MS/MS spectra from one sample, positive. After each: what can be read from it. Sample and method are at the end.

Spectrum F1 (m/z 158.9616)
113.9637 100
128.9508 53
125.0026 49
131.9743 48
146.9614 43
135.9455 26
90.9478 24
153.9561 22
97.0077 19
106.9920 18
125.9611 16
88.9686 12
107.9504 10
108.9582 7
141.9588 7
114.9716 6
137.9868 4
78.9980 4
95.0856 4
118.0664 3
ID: Likely inorganic or metal-containing ion. Retention 72 s.

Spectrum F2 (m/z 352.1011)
352.1005 100 precursor
162.0550 43 C9H8NO2+
190.0481 28
163.0586 5
208.0601 4 C10H10NO4+
127.0393 3 C6H7O3+
191.0528 3
109.0297 3
85.0295 2
146.0620 2
136.0776 2
81.0344 2 C5H5O+
ID: Tentative composition C16H18NO8+. This ion alone may not settle the call. Retention 74 s.

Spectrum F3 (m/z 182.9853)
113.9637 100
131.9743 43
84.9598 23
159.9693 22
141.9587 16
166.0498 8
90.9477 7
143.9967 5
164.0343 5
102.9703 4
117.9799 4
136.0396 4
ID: Likely inorganic or metal-containing ion. Retention 75 s.

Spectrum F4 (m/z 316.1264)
316.1262 100 precursor
86.0965 22 C5H12N+
201.1262 17
109.0286 8 C6H5O2+
85.0292 8 C4H5O2+
116.0720 7
145.0514 6 C9H7NO+•
121.0662 6
225.0756 5
84.0816 5 C5H10N+
173.1306 5
226.0180 3
155.0098 2
203.0542 2
97.0289 2 C5H5O2+
215.1419 2
127.0403 2
128.0715 2 C6H10NO2+
205.0876 2
130.0873 2 C6H12NO2+
203.1409 2
174.0545 1 C10H8NO2+
187.0782 1
227.0221 1
85.0245 1
99.0439 1 C5H7O2+
ID: [M+Na]+ of C14H19N3O4; a weak lead is Phe-Gln, NC(=O)CCC(NC(=O)C(N)Cc1ccccc1)C(=O)O or something close to it. Likely class: Carboxylic acids and derivatives. This ion alone may not settle the call. Retention 75 s.

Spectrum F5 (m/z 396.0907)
396.0904 100 precursor
234.0374 17 C9H9NNaO5+
185.0423 11 C6H10NaO5+
233.0564 3
379.1647 2
353.1857 2
235.0444 2 C8H11O8+
275.9961 2 C6H7NNaO10+
128.1080 1 C7H14NO+
140.0695 1
216.0295 1 C11H6NO4+
381.0725 1
161.1347 1
324.1070 1
150.0561 1
352.1046 1
237.0305 1
190.0494 1 C10H8NO3+
85.0290 1 C4H5O2+
219.0199 1
109.1021 1
179.1754 1
385.4629 1
109.0294 1
277.0040 1
179.8224 1
112.1277 1
ID: Tentative composition C15H19NNaO10+. Retention 72 s.
Possible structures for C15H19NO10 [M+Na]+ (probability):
  DIMBOA + O-Hex, COc1ccc2c(c1)OC(OC1OC(CO)C(O)C(O)C1O)C(=O)N2O 28%
  none of these 72%

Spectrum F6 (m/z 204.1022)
204.1021 100 precursor
147.0442 77 C9H7O2+ loss of C3H7N
188.0707 18 C11H10NO2+ loss of CH4
146.0601 13 C9H8NO+ loss of C3H6O
148.0475 8
139.9821 5
86.0966 4
163.9405 4
150.0314 3
144.0814 3
181.9505 2
178.0500 2
ID: C12H14NO2+; most likely C12H13NO2 as [M+H]+. No structure assigned. Retention 78 s.
Possible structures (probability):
  N-cyclopropyl-3-(4-hydroxyphenyl)prop-2-enamide, O=C(C=Cc1ccc(O)cc1)NC1CC1 as [M+H]+ 46%
  3-(4-hydroxyphenyl)-N-prop-2-enylprop-2-enamide, C=CCNC(=O)C=Cc1ccc(O)cc1 as [M+H]+ 4%
  3-(4-hydroxyphenyl)-N-[(2R)-2-hydroxypropyl]prop-2-enamide, CC(O)CNC(=O)C=Cc1ccc(O)cc1 as [M+H-H2O]+ 4%
  none of these 46%

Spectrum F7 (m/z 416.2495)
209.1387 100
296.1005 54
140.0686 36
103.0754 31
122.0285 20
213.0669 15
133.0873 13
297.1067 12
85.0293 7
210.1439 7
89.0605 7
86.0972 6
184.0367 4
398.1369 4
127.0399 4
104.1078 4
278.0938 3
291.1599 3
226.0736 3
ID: Low-mass fragments fit 89.0605 C4H9O2+, 86.0972 C5H12N+, 85.0293 C4H5O2+. No formula scored well. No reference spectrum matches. Retention 78 s.

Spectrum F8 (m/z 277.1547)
218.0814 100 C12H12NO3+ loss of C3H9N
277.1543 61 precursor
190.0863 37 C11H12NO2+ loss of C4H9NO
219.0848 16
132.0444 13 C8H6NO+
146.0602 12 C9H8NO+
191.0899 6
87.0442 4 C4H7O2+
97.0286 4
ID: C15H21N2O3+; most likely C15H21N2O3 as [M]+. No structure assigned. Retention 80 s.
Possible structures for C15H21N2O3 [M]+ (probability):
  C[N+](C)(C)CCOC(=O)CC1C(=O)Nc2ccccc21 (in silico) 13%
  none of these 87%

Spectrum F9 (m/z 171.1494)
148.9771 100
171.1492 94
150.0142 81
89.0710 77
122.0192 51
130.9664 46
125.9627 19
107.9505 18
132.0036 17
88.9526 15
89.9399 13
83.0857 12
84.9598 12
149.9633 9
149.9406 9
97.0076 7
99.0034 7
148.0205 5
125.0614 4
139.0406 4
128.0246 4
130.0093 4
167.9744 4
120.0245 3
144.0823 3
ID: Tentative composition C9H19N2O+. A better scan would help confirm this. Much of the strong signal is not assigned to this ion. Retention 73 s.

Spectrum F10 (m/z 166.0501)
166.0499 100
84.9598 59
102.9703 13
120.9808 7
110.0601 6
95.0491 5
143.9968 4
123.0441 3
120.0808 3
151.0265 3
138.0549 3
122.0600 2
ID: Reads as calcium adduct ion (CaC2H12N3O3+). Retention 78 s.

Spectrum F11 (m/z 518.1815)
211.0966 100 C11H15O4+
167.0703 99 C9H11O3+
179.0485 96
308.0905 88
181.0861 63 C10H13O3+
162.0221 53 C5H8NO3S+
76.0218 42 C2H6NS+
149.0598 34 C9H9O2+
233.0591 22
144.0117 13 C5H6NO2S+
212.1031 12 C9H14N3O3+
309.0982 10 C15H17O7+
130.0514 10
116.0175 8 C4H6NOS+
180.0540 8
182.0912 7
168.0749 6
121.0659 4 C8H9O+
84.0451 4 C4H6NO+
245.0623 4
140.0699 3
ID: C21H32N3O10S+; most likely C21H31N3O10S as [M+H]+. No structure assigned. Retention 76 s.
Possible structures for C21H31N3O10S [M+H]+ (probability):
  COc1cc(C(CCO)SCC(NC(=O)CCC(N)C(=O)O)C(=O)NCC(=O)O)cc(OC)c1O (in silico) 22%
  none of these 78%

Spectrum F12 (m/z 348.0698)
186.0162 100 C8H5NNaO3+
348.0696 89 precursor
86.0972 9
128.0716 8 C6H10NO2+
187.0218 8
173.1304 5
260.9629 5
188.0398 5 C3H10NO8+
85.0291 5 C4H5O2+
90.0560 5 C3H8NO2+
259.0271 5
120.0132 5
162.0558 5 C9H8NO2+
130.0501 4 C5H8NO3+
85.9307 4
ID: C14H15NNaO8+; most likely C14H15NO8 as [M+Na]+. No structure assigned. This ion alone may not settle the call. Retention 77 s.

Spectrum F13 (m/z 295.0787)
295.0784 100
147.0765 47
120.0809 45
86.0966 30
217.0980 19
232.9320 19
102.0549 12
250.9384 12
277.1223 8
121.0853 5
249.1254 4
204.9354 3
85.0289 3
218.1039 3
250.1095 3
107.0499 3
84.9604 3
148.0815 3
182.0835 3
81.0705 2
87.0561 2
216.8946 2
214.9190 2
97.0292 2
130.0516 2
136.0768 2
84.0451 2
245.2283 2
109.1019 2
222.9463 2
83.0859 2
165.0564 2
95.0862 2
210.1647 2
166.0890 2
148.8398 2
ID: Low-mass fragments fit 147.0765 C5H11N2O3+, 120.0809 C8H10N+, 107.0499 C7H7O+, 102.0549 C4H8NO2+, 87.0561 C3H7N2O+, 86.0966 C5H12N+, 85.0289 C4H5O2+, 81.0705 C6H9+. No formula scored well. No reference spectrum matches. Retention 77 s.

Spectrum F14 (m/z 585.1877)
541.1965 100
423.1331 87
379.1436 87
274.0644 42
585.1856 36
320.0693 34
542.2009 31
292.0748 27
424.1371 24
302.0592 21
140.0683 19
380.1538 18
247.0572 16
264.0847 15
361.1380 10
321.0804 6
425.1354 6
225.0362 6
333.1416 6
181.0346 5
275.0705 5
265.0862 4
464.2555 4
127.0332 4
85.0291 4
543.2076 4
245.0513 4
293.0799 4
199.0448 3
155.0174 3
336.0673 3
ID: Precursor loses CO2 to 541.1965, C6H10O5 to 423.1331. No formula scored well. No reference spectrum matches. Retention 80 s.

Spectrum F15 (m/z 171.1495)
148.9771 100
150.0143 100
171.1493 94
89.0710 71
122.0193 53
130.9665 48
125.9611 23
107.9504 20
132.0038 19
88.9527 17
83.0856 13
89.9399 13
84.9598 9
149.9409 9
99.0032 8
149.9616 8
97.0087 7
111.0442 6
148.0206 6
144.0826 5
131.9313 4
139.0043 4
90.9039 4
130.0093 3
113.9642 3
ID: Tentative composition C9H19N2O+. A better scan would help confirm this. Much of the strong signal is not assigned to this ion. Retention 80 s.

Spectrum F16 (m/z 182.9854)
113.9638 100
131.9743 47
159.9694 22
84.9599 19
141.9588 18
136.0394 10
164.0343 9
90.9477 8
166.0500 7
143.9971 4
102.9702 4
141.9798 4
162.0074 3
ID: Likely inorganic or metal-containing ion. Retention 81 s.

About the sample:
Species: Zea mays with Bacillus subtilis
Acquired on: Q-Exactive
Preparation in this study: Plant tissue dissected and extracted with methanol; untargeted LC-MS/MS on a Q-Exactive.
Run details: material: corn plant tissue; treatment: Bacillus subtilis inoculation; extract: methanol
Project: Corn-Bacillus Interaction V
